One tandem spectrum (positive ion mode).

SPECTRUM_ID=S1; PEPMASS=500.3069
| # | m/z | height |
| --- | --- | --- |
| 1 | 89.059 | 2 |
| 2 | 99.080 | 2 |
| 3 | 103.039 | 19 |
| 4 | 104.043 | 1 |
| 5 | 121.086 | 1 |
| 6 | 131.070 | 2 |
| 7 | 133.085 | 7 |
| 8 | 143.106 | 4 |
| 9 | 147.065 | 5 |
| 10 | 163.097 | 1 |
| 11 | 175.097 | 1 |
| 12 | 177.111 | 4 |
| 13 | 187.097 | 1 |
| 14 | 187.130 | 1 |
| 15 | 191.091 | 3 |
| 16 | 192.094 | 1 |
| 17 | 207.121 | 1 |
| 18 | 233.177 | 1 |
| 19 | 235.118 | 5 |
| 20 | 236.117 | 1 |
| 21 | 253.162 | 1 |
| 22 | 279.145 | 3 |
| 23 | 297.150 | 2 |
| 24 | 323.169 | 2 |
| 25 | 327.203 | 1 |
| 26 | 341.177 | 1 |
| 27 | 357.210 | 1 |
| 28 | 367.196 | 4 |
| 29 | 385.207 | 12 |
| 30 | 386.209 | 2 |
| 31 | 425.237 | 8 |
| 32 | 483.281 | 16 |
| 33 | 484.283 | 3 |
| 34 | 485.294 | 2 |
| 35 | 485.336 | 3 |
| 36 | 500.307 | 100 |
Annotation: Mass differences fit NH3 to 483.281. Tentative formulas, best first: C22H46NO11+ (85% of fragment height); C26H46NO6S+ (96% of fragment height). The first would be C22H42O11 as [M+NH4]+. Under C22H46NO11+: main product ions: 483.281 C22H43O11+, 425.237 C19H37O10+, 385.207 C16H33O10+, 367.196 C16H31O9+, 357.210 C15H33O9+, 327.203 C14H31O8+, 323.169 C14H27O8+, 279.145 C12H23O7+, 235.118 C10H19O6+, 207.121 C9H19O5+, 191.091 C8H15O5+, 187.097 C9H15O4+, 177.111 C8H17O4+, 175.097 C8H15O4+, 163.097 C7H15O4+, 147.065 C6H11O4+, 143.106 C8H15O2+, 133.085 C6H13O3+, 131.070 C6H11O3+, 121.086 C5H13O3+, 103.039 C4H7O3+, 99.080 C6H11O+, 89.059 C4H9O2+. Observed at 3.7 min.

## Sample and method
Mass spectrometer: maXis
Study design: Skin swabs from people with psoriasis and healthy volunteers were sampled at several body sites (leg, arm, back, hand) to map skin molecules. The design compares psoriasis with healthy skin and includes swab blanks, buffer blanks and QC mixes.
Sample metadata: run type: blank
Dataset: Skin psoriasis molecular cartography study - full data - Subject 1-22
